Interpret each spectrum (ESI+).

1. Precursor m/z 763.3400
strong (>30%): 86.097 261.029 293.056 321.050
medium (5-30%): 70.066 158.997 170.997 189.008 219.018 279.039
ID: Low-mass fragments fit 86.097 C5H12N+, 70.066 C4H8N+. Eluted at 5.8 min.

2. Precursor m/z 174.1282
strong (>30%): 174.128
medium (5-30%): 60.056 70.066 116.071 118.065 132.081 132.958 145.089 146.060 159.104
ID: Ion C12H16N+, likely [M+H]+ of C12H15N; structure open. (p = 0.76). Eluted at 0.7 min.
Peak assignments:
- m/z 174.128 precursor
- m/z 159.104 C11H13N+•
- m/z 145.089 C10H11N+•
- m/z 132.081 C9H10N+ (loss of C3H6)
- m/z 118.065 C8H8N+ (loss of C4H8)
- m/z 70.066 C4H8N+
Chance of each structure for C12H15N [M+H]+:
- 2,2,4-Trimethyl-1,2-dihydroquinoline, CC1=CC(C)(C)Nc2ccccc21 (17%)
- something else (83%)

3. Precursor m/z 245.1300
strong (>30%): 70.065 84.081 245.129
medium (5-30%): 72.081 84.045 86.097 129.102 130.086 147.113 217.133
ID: Low-mass fragments fit 130.086 C6H12NO2+, 129.102 C6H13N2O+, 86.097 C5H12N+, 84.081 C5H10N+, 84.045 C4H6NO+, 72.081 C4H10N+, 70.065 C4H8N+. Eluted at 0.6 min.

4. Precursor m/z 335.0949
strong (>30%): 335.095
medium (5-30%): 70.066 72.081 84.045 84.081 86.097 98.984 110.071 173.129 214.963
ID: Low-mass fragments fit 110.071 C5H8N3+, 86.097 C5H12N+, 84.081 C5H10N+, 84.045 C4H6NO+, 72.081 C4H10N+, 70.066 C4H8N+. Eluted at 0.4 min.

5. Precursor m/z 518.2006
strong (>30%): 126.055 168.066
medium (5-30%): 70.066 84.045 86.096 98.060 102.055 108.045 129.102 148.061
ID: Formula candidates: C26H32NO10+, score 0.10. Low-mass fragments fit 168.066 C8H10NO3+, 148.061 C5H10NO4+, 129.102 C6H13N2O+, 126.055 C6H8NO2+, 108.045 C6H6NO+, 102.055 C4H8NO2+, 98.060 C5H8NO+, 86.096 C5H12N+, 84.045 C4H6NO+, 70.066 C4H8N+. Eluted at 0.7 min.

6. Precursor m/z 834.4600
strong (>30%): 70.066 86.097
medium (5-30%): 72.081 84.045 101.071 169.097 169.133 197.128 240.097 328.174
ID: Low-mass fragments fit 169.097 C8H13N2O2+, 101.071 C4H9N2O+, 86.097 C5H12N+, 84.045 C4H6NO+, 72.081 C4H10N+, 70.066 C4H8N+. Eluted at 3.2 min.

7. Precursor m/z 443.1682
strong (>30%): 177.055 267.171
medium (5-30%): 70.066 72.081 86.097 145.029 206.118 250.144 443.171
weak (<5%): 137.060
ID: Low-mass fragments fit 86.097 C5H12N+, 72.081 C4H10N+, 70.066 C4H8N+. Eluted at 3.4 min.

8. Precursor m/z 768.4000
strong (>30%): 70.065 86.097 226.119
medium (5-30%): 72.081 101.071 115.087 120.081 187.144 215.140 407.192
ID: Low-mass fragments fit 120.081 C8H10N+, 115.087 C5H11N2O+, 101.071 C4H9N2O+, 86.097 C5H12N+, 72.081 C4H10N+, 70.065 C4H8N+. Eluted at 3.2 min.

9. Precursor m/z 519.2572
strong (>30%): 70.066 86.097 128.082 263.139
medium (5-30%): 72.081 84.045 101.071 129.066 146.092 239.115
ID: Low-mass fragments fit 146.092 C5H12N3O2+, 129.066 C5H9N2O2+, 128.082 C5H10N3O+, 101.071 C4H9N2O+, 86.097 C5H12N+, 84.045 C4H6NO+, 72.081 C4H10N+, 70.066 C4H8N+. Eluted at 2.2 min.

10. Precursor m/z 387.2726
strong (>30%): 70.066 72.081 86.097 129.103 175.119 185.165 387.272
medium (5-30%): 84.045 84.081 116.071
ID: Tentatively VIR, CCC(C)C(NC(=O)C(N)C(C)C)C(=O)NC(CCCN=C(N)N)C(=O)O or a related isomer (C17H34N6O4, [M+H]+). Likely class: Polypeptides. (p = 0.52). Eluted at 2.1 min.
Peak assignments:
- m/z 387.272 precursor
- m/z 185.165 C10H21N2O+
- m/z 175.119 C6H15N4O2+
- m/z 129.103 C6H13N2O+
- m/z 116.071 C5H10NO2+
- m/z 86.097 C5H12N+
- m/z 84.081 C5H10N+
- m/z 84.045 C4H6NO+
- m/z 72.081 C4H10N+
- m/z 70.066 C4H8N+
Chance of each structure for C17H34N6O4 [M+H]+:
- VIR, CCC(C)C(NC(=O)C(N)C(C)C)C(=O)NC(CCCN=C(N)N)C(=O)O (9%)
- valylleucylarginine, CC(C)CC(NC(=O)C(N)C(C)C)C(=O)NC(CCCN=C(N)N)C(=O)O (9%)
- something else (82%)

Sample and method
Sample origin: Mus musculus
MS platform: Q Exactive
Method: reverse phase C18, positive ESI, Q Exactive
Extract: methanol-water (1:1)
Study: ABX 3D Mouse Plates 1-16
Repository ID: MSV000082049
